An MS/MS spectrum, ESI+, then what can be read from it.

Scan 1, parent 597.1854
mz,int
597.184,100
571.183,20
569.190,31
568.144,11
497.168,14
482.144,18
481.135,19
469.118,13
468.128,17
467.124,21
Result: Losses from the precursor: CO to 569.190. Formula candidates: C33H29N2O9+, score 0.14. Retention time: 403 s.

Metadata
Organism or sample type: Homo sapiens
Acquired on: maXis impact HD
Run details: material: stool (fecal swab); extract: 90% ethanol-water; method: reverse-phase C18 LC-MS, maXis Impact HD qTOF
Data set: American Gut Phase 1 - Metabolomics
